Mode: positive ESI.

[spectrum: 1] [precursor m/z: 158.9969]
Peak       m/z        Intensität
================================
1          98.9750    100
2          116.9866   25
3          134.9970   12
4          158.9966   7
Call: Likely inorganic or metal-containing ion. tR 149 s.

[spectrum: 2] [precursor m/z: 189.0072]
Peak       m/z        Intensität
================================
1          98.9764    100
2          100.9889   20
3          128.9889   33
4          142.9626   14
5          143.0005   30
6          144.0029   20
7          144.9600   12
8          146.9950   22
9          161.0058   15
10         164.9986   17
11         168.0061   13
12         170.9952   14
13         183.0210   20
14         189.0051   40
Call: Ion formula probably C6H6ClN2O3+. A better scan would help confirm this. Some main peaks are unassigned, so the spectrum may be mixed. tR 130 s.

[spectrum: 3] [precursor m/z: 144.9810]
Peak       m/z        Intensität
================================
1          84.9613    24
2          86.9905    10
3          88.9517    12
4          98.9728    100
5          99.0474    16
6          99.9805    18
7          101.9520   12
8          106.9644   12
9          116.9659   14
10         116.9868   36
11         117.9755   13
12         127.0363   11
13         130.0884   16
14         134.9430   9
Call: Likely inorganic or metal-containing ion. A better scan would help confirm this. tR 146 s.

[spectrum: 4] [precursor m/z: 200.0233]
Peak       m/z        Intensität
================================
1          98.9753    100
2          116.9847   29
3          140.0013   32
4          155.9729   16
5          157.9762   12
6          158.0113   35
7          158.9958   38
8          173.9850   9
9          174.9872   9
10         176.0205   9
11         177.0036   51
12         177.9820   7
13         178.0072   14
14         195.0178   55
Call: Reads as calcium adduct ion (CaC6H10NO4+). tR 142 s.

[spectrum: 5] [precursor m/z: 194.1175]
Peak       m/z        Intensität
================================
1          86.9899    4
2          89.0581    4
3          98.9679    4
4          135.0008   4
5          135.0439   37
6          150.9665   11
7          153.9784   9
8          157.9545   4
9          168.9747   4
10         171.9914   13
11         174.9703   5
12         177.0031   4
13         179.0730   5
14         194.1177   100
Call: Ion formula probably C11H16NO2+. tR 182 s.

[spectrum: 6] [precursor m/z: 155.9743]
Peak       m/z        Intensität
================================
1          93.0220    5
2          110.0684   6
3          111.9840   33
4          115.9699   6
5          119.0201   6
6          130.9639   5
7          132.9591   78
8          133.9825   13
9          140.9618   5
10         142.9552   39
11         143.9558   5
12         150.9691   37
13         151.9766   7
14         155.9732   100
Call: Likely inorganic or metal-containing ion. tR 136 s.

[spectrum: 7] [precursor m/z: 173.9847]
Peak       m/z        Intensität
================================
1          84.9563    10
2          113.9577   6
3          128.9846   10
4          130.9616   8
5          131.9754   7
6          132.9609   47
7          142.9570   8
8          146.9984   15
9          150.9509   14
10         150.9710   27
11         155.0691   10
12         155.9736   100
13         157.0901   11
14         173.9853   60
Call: Ion formula probably C5H4NO4S+. A better scan would help confirm this. tR 151 s.

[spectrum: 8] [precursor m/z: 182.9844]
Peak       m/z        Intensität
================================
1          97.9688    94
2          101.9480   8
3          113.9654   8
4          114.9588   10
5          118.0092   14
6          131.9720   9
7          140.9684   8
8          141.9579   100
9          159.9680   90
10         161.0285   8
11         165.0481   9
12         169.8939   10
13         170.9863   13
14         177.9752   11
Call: Likely inorganic or metal-containing ion. tR 178 s.

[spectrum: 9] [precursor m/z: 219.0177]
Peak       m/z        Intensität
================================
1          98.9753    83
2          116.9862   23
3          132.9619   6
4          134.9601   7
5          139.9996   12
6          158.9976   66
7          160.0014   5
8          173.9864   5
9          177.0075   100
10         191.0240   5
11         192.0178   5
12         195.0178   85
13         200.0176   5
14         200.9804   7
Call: Likely metal adduct ion. tR 145 s.

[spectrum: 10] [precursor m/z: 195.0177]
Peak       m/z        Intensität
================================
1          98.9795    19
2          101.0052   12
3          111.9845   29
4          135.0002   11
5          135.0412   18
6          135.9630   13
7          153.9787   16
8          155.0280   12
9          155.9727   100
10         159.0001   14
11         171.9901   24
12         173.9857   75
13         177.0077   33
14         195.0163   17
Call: Likely inorganic or metal-containing ion. A better scan would help confirm this. tR 144 s.

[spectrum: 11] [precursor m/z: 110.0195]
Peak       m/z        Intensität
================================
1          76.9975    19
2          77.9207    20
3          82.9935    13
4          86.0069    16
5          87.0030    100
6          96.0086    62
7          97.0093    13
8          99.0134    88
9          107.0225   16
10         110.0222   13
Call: Reads as magnesium adduct ion (MgC2H7O2Na+). tR 199 s.

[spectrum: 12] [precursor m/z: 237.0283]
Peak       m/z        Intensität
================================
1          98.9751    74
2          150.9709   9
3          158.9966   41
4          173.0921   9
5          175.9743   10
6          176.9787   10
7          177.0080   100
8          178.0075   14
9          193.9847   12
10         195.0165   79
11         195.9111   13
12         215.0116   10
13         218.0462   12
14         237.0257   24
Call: Likely metal adduct ion. tR 158 s.

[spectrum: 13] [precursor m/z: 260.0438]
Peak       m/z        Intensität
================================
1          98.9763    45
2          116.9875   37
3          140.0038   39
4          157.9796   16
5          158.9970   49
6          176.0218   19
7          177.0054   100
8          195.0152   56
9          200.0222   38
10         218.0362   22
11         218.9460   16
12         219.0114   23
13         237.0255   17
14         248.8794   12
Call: Reads as calcium adduct ion (CaC8H14NO6+). tR 170 s.

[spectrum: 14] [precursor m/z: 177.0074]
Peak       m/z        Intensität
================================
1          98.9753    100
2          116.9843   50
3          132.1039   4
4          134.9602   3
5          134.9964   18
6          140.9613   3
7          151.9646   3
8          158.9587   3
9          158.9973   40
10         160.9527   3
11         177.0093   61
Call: Likely inorganic or metal-containing ion. tR 147 s.

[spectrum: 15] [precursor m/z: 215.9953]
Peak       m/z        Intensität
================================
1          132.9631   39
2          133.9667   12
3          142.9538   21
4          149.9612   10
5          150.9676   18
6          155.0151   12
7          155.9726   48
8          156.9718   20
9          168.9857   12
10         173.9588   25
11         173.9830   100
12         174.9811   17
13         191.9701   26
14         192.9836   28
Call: Likely inorganic or metal-containing ion. A better scan would help confirm this. tR 187 s.

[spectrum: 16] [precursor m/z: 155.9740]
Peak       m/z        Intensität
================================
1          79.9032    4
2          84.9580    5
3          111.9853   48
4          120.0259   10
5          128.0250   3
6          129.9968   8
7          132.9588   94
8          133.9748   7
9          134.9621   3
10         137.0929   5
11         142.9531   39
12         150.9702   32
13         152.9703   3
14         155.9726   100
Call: Likely inorganic or metal-containing ion. tR 170 s.

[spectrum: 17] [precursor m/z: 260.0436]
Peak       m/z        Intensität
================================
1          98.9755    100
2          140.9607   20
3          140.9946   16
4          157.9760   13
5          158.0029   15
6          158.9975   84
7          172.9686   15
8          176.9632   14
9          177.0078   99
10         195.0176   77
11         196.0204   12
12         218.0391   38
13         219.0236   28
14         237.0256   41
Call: Reads as calcium adduct ion (CaC8H14NO6+). tR 138 s.

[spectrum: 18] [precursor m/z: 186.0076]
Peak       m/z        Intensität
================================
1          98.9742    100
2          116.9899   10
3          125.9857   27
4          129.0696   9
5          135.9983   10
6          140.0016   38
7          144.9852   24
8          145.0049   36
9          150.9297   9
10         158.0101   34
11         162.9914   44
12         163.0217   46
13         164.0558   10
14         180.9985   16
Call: Reads as calcium adduct ion (CaC6H7N2ONa+). tR 141 s.

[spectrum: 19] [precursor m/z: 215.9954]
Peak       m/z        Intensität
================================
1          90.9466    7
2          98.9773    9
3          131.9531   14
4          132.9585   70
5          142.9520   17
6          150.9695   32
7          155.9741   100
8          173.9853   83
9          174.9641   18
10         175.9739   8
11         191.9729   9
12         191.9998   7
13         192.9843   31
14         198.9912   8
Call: Likely inorganic or metal-containing ion. tR 153 s.

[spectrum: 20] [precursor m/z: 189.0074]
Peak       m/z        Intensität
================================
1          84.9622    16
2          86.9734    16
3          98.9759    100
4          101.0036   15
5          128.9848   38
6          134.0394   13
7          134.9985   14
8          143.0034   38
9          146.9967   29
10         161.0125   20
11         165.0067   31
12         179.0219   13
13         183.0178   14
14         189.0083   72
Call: Precursor loses CO to 161.0125, C2H2O to 146.9967. No confident formula. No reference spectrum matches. tR 163 s.

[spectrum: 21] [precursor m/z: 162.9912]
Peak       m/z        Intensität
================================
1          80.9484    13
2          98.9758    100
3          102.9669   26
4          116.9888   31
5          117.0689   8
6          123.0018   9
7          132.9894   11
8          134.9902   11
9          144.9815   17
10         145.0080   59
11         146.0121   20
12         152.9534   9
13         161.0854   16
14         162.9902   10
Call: Likely inorganic or metal-containing ion. tR 131 s.

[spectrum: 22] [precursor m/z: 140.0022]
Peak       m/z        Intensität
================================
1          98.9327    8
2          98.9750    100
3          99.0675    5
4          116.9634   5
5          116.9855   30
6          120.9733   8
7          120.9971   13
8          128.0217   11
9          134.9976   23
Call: Likely inorganic or metal-containing ion. tR 192 s.

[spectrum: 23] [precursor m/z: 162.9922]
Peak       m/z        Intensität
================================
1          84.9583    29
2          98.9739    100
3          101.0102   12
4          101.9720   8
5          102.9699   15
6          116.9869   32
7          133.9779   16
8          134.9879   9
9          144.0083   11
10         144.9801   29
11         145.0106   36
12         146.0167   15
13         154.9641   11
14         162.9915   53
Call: Likely inorganic or metal-containing ion. tR 163 s.

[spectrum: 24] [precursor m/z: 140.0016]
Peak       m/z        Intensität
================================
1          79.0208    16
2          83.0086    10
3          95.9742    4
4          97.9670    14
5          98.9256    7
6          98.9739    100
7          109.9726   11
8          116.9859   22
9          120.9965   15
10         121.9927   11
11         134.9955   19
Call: Likely inorganic or metal-containing ion. tR 127 s.

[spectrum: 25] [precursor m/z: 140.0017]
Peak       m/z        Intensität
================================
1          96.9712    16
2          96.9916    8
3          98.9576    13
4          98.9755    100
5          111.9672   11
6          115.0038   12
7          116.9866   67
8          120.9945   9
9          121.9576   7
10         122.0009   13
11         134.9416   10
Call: Likely inorganic or metal-containing ion. tR 158 s.

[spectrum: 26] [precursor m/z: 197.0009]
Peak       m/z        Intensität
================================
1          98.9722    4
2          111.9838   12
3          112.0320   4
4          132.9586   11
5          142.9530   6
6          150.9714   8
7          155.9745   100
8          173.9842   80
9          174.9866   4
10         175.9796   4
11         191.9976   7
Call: Likely inorganic or metal-containing ion. tR 173 s.

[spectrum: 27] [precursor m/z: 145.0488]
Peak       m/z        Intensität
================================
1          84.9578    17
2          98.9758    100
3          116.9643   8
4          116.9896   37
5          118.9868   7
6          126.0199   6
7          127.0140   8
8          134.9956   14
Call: Likely inorganic or metal-containing ion. tR 140 s.

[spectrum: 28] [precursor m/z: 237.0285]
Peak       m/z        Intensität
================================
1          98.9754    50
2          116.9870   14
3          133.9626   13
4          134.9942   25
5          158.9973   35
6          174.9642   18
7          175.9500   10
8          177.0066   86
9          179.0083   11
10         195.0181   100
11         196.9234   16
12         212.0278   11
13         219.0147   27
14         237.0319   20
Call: Likely metal adduct ion. tR 124 s.

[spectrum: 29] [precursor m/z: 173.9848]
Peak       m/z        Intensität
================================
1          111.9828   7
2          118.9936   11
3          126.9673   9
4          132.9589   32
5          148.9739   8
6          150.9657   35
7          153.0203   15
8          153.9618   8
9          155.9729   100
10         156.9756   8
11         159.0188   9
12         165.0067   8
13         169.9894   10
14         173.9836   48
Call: Likely inorganic or metal-containing ion. tR 186 s.

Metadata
Sample origin: Mus musculus
MS platform: maXis
Health: autism spectrum disorder model
Project: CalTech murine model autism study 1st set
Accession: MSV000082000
